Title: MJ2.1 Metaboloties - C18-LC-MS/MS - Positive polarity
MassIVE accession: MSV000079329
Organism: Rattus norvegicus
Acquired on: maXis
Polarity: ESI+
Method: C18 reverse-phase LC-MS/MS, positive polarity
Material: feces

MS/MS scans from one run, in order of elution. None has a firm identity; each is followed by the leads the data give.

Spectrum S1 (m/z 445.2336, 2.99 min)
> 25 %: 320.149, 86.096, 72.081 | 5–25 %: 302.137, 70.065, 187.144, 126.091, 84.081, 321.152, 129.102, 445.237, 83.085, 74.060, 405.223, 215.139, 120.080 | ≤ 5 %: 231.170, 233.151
By mass alone: 120.080 C8H10N+, 86.096 C5H12N+, 84.081 C5H10N+, 83.085 C6H11+, 74.060 C3H8NO+, 72.081 C4H10N+, 70.065 C4H8N+. Ranked ion formulas (unconfirmed): C24H33N2O6+, score 0.24. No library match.

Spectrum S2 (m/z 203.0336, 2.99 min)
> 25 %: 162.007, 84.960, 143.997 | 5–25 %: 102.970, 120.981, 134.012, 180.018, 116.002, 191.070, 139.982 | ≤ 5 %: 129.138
Probably not a sample metabolite as such: calcium adduct ion, CaC5H11N2O4+. (p = 0.66)

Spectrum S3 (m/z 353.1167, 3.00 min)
> 25 %: 160.043 [C6H10NO2S+], 174.058 [C7H12NO2S+], 128.053 [C6H10NS+], 309.126 [C15H21N2O3S+ (loss of CO2)] | 5–25 %: 263.121 [C14H19N2OS+ (loss of C2H2O4)], 114.037 [C5H8NS+], 86.096 [C5H12N+], 217.064 [C8H13N2O3S+], 136.076 [C8H10NO+], 196.097 [C10H14NO3+], 70.065 [C4H8N+], 100.039 [C4H6NO2+], 120.081 [C8H10N+], 91.054 [C7H7+], 84.081 [C5H10N+], 72.081 [C4H10N+], 146.064 [C6H12NOS+], 177.102 [C10H13N2O+]
Tentatively Benzylpenicilloic acid, CC1(C)SC(C(NC(=O)Cc2ccccc2)C(=O)O)NC1C(=O)O (C16H20N2O5S, [M+H]+). (p = 0.68).
Candidates for C16H20N2O5S [M+H]+, with the chance of each: 0.68 Benzylpenicilloic acid, CC1(C)SC(C(NC(=O)Cc2ccccc2)C(=O)O)NC1C(=O)O; 0.07 CC1(C)C(C(=O)O)N2C(=O)C(NC(=O)Cc3ccccc3)C2[SH]1O; 0.25 something else

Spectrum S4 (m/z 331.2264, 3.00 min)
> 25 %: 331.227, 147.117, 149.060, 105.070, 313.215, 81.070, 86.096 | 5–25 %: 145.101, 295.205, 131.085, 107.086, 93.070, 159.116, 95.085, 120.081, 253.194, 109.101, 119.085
Neutral losses: H2O to 313.215, 2 H2O to 295.205. By mass alone: 159.116 C12H15+, 147.117 C11H15+, 145.101 C11H13+, 131.085 C10H11+, 120.081 C8H10N+, 119.085 C9H11+, 109.101 C8H13+, 107.086 C8H11+, 105.070 C8H9+, 95.085 C7H11+, 93.070 C7H9+, 86.096 C5H12N+, 81.070 C6H9+. Formula: undetermined. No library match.

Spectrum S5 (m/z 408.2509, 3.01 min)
> 25 %: 86.096 [C5H12N+], 136.076 [C8H10NO+], 249.159 [C14H21N2O2+], 128.107 [C7H14NO+] | 5–25 %: 120.081 [C8H10N+], 70.065 [C4H8N+], 168.102 [C9H14NO2+], 283.130 [C13H19N2O5+], 72.081 [C4H10N+], 287.196 [C14H27N2O4+], 129.102 [C6H13N2O+], 277.154 [C15H21N2O3+], 321.179, 247.109 [C13H15N2O3+], 84.081 [C5H10N+] | ≤ 5 %: 323.196 [C17H27N2O4+ (loss of C4H7NO)], 110.071 [C5H8N3+], 303.168
Tentatively Tyr-Leu-Ile, CCC(C)C(NC(=O)C(CC(C)C)NC(=O)C(N)Cc1ccc(O)cc1)C(=O)O or a related isomer (C21H33N3O5, [M+H]+). (p = 0.51)

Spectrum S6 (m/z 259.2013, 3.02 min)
> 25 %: 86.096 [C5H12N+], 146.117 [C7H16NO2+] | 5–25 %: 205.122, 241.143, 121.065 [C8H9O+], 187.112, 177.127 [C12H17O+ (loss of CH10N2O2)], 223.133, 159.117 [C12H15+], 259.201 [C13H27N2O3+ precursor] | ≤ 5 %: 145.101 [C11H13+], 81.070, 95.085, 153.127, 169.102, 163.112, 195.139, 167.143
Ion formula probably C13H27N2O3+. This spectrum alone may not be enough to confirm it. (p = 0.72).
Candidates for C13H26N2O3 [M+H]+, with the chance of each: 0.17 7-(6-aminohexylamino)-7-oxoheptanoic acid, NCCCCCCNC(=O)CCCCCC(=O)O; 0.83 something else

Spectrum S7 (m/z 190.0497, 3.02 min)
> 25 %: 162.055 [C9H8NO2+ (loss of CO)], 190.050 [C10H8NO3+ precursor] | 5–25 %: 167.977, 139.982, 116.966, 166.988 | ≤ 5 %: 121.966, 88.953, 163.058, 140.029, 148.977, 144.045, 148.017
[M+H]+ of C10H7NO3; probably Kynurenic acid, O=C(O)c1cc(=O)c2ccccc2[nH]1 or a near isomer. Class: Quinolines and derivatives. (p = 0.77).
Candidates for C10H7NO3 [M+H]+, with the chance of each: 0.39 Kynurenic acid, O=C(O)c1cc(=O)c2ccccc2[nH]1; 0.61 something else

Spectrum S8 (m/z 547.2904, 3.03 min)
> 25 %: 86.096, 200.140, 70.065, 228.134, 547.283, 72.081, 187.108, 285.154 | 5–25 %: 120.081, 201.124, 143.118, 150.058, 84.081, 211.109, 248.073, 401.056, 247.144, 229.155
By mass alone: 143.118 C7H15N2O+, 120.081 C8H10N+, 86.096 C5H12N+, 84.081 C5H10N+, 72.081 C4H10N+, 70.065 C4H8N+. Formula: undetermined. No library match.
